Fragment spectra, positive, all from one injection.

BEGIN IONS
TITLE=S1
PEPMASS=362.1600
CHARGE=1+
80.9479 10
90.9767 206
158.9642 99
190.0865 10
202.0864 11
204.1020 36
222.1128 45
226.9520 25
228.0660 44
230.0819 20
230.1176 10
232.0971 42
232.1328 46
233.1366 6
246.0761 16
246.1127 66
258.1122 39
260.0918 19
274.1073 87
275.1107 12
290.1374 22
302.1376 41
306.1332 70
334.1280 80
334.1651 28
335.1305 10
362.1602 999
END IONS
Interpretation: Ion formula probably C19H24NO6+. A better scan would help confirm this. Estimated probability 0.76. Observed at 310 s.
Annotated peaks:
- 190.0865 = C11H12NO2+
- 202.0864 = C12H12NO2+
- 204.1020 = C12H14NO2+
- 222.1128 = C12H16NO3+
- 228.0660 = C13H10NO3+
- 230.0819 = C13H12NO3+
- 230.1176 = C14H16NO2+
- 232.0971 = C13H14NO3+
- 232.1328 = C14H18NO2+
- 246.0761 = C13H12NO4+
- 246.1127 = C14H16NO3+
- 258.1122 = C15H16NO3+
- 260.0918 = C14H14NO4+
- 274.1073 = C15H16NO4+ (loss of C4H8O2)
- 290.1374 = C16H20NO4+ (loss of C3H4O2)
- 302.1376 = C17H20NO4+ (loss of C2H4O2)
- 306.1332 = C16H20NO5+ (loss of C3H4O)
- 334.1280 = C17H20NO6+ (loss of C2H4)
- 334.1651 = C18H24NO5+ (loss of CO)
- 362.1602 = C19H24NO6+ precursor

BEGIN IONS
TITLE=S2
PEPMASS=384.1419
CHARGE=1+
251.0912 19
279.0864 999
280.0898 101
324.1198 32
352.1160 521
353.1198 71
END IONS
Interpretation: Ion formula probably C19H23NNaO6+. Another ion of the same compound would help confirm this. Estimated probability 0.74. Observed at 310 s.
Annotated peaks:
- 279.0864 = C14H15O6+
- 352.1160 = C18H19NNaO5+ (loss of CH4O)

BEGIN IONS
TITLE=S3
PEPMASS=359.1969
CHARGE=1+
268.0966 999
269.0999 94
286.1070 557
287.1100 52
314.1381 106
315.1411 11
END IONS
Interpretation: Ion formula probably C20H27N2O4+. Some main peaks are unassigned, so the spectrum may be mixed. Observed at 318 s.

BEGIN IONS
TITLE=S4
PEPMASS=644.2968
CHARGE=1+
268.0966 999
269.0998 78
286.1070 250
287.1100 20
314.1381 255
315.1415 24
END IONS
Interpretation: Ion formula probably C36H42N3O8+. Another ion of the same compound would help confirm this. Estimated probability 0.89. Observed at 318 s.
Annotated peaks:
- 268.0966 = C16H14NO3+
- 286.1070 = C16H16NO4+
- 314.1381 = C18H20NO4+

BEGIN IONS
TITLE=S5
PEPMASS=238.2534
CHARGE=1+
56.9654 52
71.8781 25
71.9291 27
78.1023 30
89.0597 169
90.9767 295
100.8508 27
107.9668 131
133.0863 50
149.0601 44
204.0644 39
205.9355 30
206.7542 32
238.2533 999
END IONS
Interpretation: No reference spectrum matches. No confident formula. Observed at 327 s.

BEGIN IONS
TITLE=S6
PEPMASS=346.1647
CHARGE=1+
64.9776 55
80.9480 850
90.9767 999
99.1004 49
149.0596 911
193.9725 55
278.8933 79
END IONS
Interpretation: Ion formula probably C19H24NO5+. Another ion of the same compound would help confirm this. Some main peaks are unassigned, so the spectrum may be mixed. Observed at 343 s.

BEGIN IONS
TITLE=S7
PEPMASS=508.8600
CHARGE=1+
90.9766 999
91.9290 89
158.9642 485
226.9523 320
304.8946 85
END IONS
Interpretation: Reads as inorganic or metal-containing ion. Estimated probability 0.80. Observed at 348 s.

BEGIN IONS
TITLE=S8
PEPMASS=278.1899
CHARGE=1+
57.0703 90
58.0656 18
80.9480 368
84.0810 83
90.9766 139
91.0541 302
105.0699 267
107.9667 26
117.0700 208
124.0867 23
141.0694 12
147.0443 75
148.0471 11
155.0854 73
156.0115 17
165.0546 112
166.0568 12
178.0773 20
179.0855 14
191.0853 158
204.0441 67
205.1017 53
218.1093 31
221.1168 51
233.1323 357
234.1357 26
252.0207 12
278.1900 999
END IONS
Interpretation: Ion formula C20H24N+; adduct and structure open. Class: Dibenzocycloheptenes. Estimated probability 1.00. Observed at 352 s.
Annotated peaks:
- 57.0703 = C4H9+
- 58.0656 = C3H8N+
- 84.0810 = C5H10N+
- 91.0541 = C7H7+
- 105.0699 = C8H9+
- 117.0700 = C9H9+
- 155.0854 = C12H11+
- 191.0853 = C15H11+ (loss of C5H13N)
- 205.1017 = C16H13+ (loss of C4H11N)
- 233.1323 = C18H17+ (loss of C2H7N)
- 278.1900 = C20H24N+ precursor

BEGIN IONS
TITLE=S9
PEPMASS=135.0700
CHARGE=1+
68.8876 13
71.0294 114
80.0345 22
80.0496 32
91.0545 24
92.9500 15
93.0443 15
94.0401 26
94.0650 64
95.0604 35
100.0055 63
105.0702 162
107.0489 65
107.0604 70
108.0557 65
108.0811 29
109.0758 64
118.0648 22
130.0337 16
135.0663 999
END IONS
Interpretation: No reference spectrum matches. No confident formula. Observed at 359 s.

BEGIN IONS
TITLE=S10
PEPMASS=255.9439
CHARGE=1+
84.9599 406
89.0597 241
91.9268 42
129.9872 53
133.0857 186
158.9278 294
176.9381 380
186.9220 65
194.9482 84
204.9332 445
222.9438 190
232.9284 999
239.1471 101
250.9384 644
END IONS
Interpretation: Reads as inorganic or metal-containing ion. Estimated probability 0.80. Observed at 362 s.

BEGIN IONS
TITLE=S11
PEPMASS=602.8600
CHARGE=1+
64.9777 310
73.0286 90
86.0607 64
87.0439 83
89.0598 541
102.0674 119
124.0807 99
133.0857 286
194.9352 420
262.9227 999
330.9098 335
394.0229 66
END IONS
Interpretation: Reads as inorganic or metal-containing ion. Estimated probability 0.80. Observed at 365 s.

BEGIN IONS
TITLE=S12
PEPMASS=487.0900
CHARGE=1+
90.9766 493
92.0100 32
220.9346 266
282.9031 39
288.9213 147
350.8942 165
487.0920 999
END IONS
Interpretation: Reads as inorganic or metal-containing ion. Estimated probability 0.80. Observed at 374 s.

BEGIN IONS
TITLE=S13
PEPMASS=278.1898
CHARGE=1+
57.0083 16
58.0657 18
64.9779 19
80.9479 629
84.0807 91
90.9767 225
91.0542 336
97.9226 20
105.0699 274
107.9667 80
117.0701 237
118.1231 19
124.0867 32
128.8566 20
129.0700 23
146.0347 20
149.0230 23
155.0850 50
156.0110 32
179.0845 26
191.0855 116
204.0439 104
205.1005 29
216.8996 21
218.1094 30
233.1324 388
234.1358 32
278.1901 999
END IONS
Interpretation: Ion formula C20H24N+; adduct and structure open. Class: Dibenzocycloheptenes. Estimated probability 1.00. Observed at 382 s.
Annotated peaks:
- 84.0807 = C5H10N+
- 91.0542 = C7H7+
- 105.0699 = C8H9+
- 117.0701 = C9H9+
- 155.0850 = C12H11+
- 179.0845 = C14H11+ (loss of C6H13N)
- 191.0855 = C15H11+ (loss of C5H13N)
- 205.1005 = C16H13+ (loss of C4H11N)
- 233.1324 = C18H17+ (loss of C2H7N)
- 278.1901 = C20H24N+ precursor

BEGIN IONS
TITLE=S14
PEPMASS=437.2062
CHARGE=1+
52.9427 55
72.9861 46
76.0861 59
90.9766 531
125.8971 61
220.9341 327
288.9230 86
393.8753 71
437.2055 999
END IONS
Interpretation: Ion formula C18H39KO7P+; adduct and structure open. Another ion of the same compound would help confirm this. Observed at 384 s.

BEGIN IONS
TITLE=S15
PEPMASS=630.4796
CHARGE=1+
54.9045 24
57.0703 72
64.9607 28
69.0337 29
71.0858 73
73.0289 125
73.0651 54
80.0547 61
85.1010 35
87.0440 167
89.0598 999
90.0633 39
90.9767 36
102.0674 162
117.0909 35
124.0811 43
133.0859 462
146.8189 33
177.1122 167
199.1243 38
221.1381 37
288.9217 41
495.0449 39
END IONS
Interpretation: Tentatively CCCCCCCCCCCOCCOCCOCCOCCOCCOCCOCCOCCOCCOCCO or a related isomer (C31H64O11, [M+NH4]+). Class: Organooxygen compounds. Estimated probability 0.57. Observed at 393 s.
Annotated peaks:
- 57.0703 = C4H9+
- 71.0858 = C5H11+
- 73.0289 = C3H5O2+
- 73.0651 = C4H9O+
- 87.0440 = C4H7O2+
- 89.0598 = C4H9O2+
- 133.0859 = C6H13O3+
- 177.1122 = C8H17O4+
Candidates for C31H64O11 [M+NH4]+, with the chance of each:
- 0.57 CCCCCCCCCCCOCCOCCOCCOCCOCCOCCOCCOCCOCCOCCO
- 0.43 not listed

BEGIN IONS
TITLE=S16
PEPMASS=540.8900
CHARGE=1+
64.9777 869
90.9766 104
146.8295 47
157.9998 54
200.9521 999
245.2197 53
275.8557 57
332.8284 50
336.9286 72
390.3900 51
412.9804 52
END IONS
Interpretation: Reads as inorganic or metal-containing ion. Estimated probability 0.80. Observed at 401 s.

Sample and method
Mass spectrometer: Q Exactive
Preparation in this study: Stool (about 30 mg) extracted; C18 reversed-phase LC-MS/MS, positive mode, Q Exactive; 5 µL injection.
Run type: standard
Material: standard mix
Method: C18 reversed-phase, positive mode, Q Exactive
Project: SEED - Hyperbaric
